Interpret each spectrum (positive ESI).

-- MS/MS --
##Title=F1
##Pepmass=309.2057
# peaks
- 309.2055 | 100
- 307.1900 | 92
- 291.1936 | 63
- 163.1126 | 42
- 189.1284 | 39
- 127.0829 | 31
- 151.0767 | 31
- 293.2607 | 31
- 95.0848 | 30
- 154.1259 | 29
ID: Composition C18H29O4+; not identified further. Elutes at 4.3 min.

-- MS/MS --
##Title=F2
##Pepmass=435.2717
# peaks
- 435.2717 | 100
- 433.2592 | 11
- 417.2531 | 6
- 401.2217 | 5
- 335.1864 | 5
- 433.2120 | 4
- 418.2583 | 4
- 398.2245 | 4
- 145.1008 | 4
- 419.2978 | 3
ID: Fragments with one fitting formula: 145.1008 C11H13+. Elutes at 4.4 min.

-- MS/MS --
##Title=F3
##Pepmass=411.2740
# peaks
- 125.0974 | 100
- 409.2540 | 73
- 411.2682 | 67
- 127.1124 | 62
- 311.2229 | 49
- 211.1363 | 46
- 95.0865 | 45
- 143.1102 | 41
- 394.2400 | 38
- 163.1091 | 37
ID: Fragments with one fitting formula: 127.1124 C8H15O+, 95.0865 C7H11+. Elutes at 4.4 min.

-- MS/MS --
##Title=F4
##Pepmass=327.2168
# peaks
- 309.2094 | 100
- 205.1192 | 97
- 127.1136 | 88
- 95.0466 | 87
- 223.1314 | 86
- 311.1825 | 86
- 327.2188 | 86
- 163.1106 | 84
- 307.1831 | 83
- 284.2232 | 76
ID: Tentative composition C18H31O5+. This scan alone may not settle the call. Much of the strong signal is not assigned to this ion. Elutes at 4.4 min.

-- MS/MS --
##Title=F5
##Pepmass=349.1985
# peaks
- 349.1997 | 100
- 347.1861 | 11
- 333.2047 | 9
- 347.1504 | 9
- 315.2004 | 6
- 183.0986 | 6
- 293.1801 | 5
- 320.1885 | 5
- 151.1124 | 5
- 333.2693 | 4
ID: Tentative composition C18H30NaO5+. This scan alone may not settle the call. Elutes at 4.4 min.

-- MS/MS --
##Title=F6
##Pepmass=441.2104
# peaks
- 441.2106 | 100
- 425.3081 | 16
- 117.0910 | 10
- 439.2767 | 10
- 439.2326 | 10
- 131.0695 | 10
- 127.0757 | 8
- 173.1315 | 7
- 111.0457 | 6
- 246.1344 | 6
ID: Tentative composition C20H34NaO9+. Another ion of the same compound would help confirm this. Elutes at 4.4 min.

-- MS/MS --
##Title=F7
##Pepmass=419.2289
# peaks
- 401.2178 | 100 (C20H33O8+)
- 227.1290 | 45 (C12H19O4+)
- 213.1140 | 44
- 245.1388 | 29 (C12H21O5+)
- 231.1243 | 24
- 171.1041 | 19
- 383.2069 | 19 (C20H31O7+)
- 402.2178 | 19
- 157.0853 | 16 (C8H13O3+)
- 189.1116 | 13 (C9H17O4+)
ID: Tentative composition C20H35O9+. Another ion of the same compound would help confirm this. Elutes at 4.4 min.

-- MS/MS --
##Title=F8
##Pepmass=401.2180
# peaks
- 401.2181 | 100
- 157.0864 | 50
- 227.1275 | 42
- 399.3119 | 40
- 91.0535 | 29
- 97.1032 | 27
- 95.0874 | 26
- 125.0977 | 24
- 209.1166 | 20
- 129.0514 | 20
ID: Tentative composition C20H33O8+. Much of the strong signal is not assigned to this ion. Elutes at 4.4 min.

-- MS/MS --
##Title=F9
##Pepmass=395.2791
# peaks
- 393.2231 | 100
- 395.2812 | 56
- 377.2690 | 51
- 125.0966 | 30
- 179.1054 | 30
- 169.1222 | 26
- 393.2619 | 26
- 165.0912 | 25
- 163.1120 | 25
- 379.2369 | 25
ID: Tentative composition C23H39O5+. This scan alone may not settle the call. Elutes at 4.4 min.

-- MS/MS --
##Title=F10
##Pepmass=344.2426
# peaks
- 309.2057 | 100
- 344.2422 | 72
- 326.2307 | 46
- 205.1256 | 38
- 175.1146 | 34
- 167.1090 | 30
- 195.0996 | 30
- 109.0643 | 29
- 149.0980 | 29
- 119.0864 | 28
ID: Tentative composition C18H34NO5+. Much of the strong signal is not assigned to this ion. Elutes at 4.4 min.

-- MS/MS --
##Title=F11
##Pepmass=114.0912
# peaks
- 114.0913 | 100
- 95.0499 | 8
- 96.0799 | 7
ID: Composition C6H12NO+; not identified further. This scan alone may not settle the call. Elutes at 4.4 min.

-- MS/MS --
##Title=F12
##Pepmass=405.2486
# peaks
- 387.2388 | 100 (C20H35O7+)
- 245.1392 | 70 (C12H21O5+)
- 217.1432 | 61 (C11H21O4+)
- 227.1279 | 27 (C12H19O4+)
- 388.2427 | 27
- 369.2291 | 24 (C20H33O6+)
- 125.0957 | 23 (C8H13O+)
- 171.1020 | 21 (C9H15O3+)
- 189.1127 | 12 (C9H17O4+)
- 370.2301 | 12
ID: Tentative composition C20H37O8+. Elutes at 4.5 min.

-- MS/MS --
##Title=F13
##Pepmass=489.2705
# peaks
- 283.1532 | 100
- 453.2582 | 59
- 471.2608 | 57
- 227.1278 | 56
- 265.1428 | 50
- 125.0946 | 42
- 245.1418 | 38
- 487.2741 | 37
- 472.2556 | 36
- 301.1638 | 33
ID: Tentative composition C24H41O10+. This scan alone may not settle the call. Elutes at 4.5 min.

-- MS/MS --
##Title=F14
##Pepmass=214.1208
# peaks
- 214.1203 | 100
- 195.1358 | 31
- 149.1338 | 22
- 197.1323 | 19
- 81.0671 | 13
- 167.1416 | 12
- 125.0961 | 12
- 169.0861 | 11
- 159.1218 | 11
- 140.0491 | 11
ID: Composition C12H17NNaO+; not identified further. Another ion of the same compound would help confirm this. Elutes at 4.6 min.

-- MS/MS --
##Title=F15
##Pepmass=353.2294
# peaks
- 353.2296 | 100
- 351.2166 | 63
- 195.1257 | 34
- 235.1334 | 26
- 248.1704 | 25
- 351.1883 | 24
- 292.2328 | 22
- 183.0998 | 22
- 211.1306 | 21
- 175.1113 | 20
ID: Tentative composition C18H34NaO5+. Another ion of the same compound would help confirm this. Elutes at 4.6 min.

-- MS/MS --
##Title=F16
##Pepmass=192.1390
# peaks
- 192.1394 | 100 (precursor)
- 119.0491 | 20 (C8H7O+)
- 175.1493 | 2
- 120.0550 | 1
- 91.0551 | 1 (C7H7+)
- 135.1160 | 1 (C10H15+)
- 100.0765 | 1 (C5H10NO+)
- 93.0678 | 1
- 161.0625 | 1
- 133.1030 | 1
ID: Composition C12H18NO+; not identified further. This scan alone may not settle the call. Elutes at 4.6 min.

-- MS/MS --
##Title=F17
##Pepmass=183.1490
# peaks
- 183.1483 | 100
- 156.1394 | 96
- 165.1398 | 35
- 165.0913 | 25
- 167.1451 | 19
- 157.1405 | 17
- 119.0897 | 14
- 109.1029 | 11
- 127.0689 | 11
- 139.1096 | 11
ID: Tentative composition C10H19N2O+. Elutes at 4.6 min.

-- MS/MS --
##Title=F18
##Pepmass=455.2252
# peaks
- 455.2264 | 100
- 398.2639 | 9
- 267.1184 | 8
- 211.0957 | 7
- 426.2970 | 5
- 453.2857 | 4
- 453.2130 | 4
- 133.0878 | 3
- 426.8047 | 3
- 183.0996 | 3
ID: Composition C21H36NaO9+; not identified further. Another ion of the same compound would help confirm this. Elutes at 4.6 min.

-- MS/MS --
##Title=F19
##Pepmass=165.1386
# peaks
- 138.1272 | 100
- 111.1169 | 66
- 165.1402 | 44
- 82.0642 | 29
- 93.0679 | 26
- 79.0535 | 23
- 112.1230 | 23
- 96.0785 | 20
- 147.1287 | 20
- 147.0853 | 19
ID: Likely formula C10H16N2 ([M+H]+, ion C10H17N2+). Elutes at 4.6 min.

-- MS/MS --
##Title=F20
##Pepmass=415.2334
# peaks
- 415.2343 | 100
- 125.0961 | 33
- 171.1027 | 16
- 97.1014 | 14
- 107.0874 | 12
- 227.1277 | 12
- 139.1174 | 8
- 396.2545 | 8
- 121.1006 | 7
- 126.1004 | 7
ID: Tentative composition C21H35O8+. Possibly formed in the source. Elutes at 4.6 min.

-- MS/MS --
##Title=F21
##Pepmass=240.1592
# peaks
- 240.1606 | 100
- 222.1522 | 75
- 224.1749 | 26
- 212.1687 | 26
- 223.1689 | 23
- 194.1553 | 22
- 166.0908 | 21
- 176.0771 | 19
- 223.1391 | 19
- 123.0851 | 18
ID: Tentative composition C13H22NO3+. Much of the strong signal is not assigned to this ion. Elutes at 4.6 min.

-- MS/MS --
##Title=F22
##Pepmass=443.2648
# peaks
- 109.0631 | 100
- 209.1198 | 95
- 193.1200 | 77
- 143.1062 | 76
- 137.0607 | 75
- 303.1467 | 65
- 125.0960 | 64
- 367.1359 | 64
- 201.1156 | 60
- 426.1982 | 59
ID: Tentative composition C23H39O8+. This scan alone may not settle the call. Much of the strong signal is not assigned to this ion. Elutes at 4.6 min.

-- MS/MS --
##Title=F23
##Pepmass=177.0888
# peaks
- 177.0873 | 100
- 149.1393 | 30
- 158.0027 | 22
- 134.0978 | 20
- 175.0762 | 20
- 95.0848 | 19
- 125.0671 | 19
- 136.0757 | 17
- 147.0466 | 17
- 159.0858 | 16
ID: Tentative composition C9H14NaO2+. This scan alone may not settle the call. Elutes at 4.7 min.

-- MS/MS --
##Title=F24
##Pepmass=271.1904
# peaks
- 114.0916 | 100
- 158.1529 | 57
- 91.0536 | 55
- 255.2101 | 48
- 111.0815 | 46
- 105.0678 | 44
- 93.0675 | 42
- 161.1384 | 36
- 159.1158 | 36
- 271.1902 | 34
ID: Tentative composition C15H27O4+. Much of the strong signal is not assigned to this ion. Elutes at 4.7 min.

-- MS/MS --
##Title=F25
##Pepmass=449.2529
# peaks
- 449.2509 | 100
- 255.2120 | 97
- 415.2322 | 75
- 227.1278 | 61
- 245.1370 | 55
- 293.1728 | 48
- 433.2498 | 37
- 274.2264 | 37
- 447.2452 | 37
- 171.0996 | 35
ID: Tentative composition C25H37O7+. Another ion of the same compound would help confirm this. Elutes at 4.7 min.

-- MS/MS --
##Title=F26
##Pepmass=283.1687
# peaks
- 107.0495 | 100 (C7H7O+)
- 283.1708 | 43 (precursor)
- 189.1280 | 25 (C13H17O+)
- 133.0650 | 25 (C9H9O+)
- 194.1498 | 17
- 265.1414 | 17
- 222.1480 | 16
- 266.1751 | 13
- 223.1533 | 13
- 107.0843 | 12
ID: Tentative composition C19H23O2+. Elutes at 4.7 min.

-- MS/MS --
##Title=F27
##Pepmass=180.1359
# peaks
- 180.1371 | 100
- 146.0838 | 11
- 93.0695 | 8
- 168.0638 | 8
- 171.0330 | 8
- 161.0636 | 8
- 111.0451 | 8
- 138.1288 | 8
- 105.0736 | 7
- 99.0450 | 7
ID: Tentative composition C9H19NNaO+. Another ion of the same compound would help confirm this. Elutes at 4.7 min.

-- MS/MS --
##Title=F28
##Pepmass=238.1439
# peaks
- 238.1437 | 100 (precursor)
- 178.1237 | 45 (C11H16NO+)
- 178.0773 | 5
- 83.0862 | 4 (C6H11+)
- 185.1040 | 4
- 93.0709 | 4 (C7H9+)
- 107.0936 | 4
- 139.0580 | 4
- 219.1404 | 4
- 119.0864 | 4 (C9H11+)
ID: Likely formula C13H19NO3 ([M+H]+, ion C13H20NO3+). Elutes at 4.7 min.

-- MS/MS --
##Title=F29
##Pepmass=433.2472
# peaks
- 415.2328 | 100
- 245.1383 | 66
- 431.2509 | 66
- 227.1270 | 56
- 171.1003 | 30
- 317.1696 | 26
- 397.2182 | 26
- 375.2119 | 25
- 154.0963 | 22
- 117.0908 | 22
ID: Unassigned. Elutes at 4.7 min.

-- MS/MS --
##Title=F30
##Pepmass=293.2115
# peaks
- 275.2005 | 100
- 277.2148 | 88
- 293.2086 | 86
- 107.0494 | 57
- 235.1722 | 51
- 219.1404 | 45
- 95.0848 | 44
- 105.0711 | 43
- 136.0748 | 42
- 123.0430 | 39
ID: Ranked ion formulas (unconfirmed): C18H29O3+ 0.91. Assuming C18H29O3+: fragments: 275.2005 C18H27O2+, 123.0430 C7H7O2+, 107.0494 C7H7O+, 95.0848 C7H11+. Mass differences fit H2O to 275.2005. Elutes at 4.7 min.

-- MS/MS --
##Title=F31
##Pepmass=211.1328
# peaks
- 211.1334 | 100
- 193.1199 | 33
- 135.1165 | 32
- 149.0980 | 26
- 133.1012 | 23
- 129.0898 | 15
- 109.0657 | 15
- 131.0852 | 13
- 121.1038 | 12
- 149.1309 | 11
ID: Composition C12H19O3+; not identified further. Elutes at 4.8 min.

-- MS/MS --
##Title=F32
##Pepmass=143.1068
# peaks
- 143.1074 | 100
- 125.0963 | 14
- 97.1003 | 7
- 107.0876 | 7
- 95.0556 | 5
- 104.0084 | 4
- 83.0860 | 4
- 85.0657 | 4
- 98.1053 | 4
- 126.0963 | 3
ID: Likely formula C8H14O2 ([M+H]+, ion C8H15O2+). Elutes at 4.8 min.

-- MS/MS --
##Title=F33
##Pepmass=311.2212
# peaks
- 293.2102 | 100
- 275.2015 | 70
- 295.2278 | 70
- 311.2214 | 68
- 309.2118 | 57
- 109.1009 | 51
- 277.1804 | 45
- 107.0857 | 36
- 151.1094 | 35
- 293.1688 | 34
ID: Tentative composition C18H31O4+. Much of the strong signal is not assigned to this ion. Elutes at 4.8 min.

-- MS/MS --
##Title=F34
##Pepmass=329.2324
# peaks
- 293.2108 | 100 (C18H29O3+)
- 211.1319 | 61 (C12H19O3+)
- 155.1068 | 53 (C9H15O2+)
- 157.1221 | 49 (C9H17O2+)
- 311.2233 | 38 (C18H31O4+)
- 329.2313 | 31 (precursor)
- 312.2194 | 30
- 139.1131 | 30
- 212.1376 | 27
- 97.1031 | 24
ID: Likely formula C18H32O5 ([M+H]+, ion C18H33O5+). Elutes at 4.8 min.

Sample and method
Listed for the study as a whole: Homo sapiens, environmental samples
Instrument: maXis
Preparation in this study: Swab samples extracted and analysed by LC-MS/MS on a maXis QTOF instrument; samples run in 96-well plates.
Run details: material: house floor surface
Dataset: Amazon skin and environmental samples
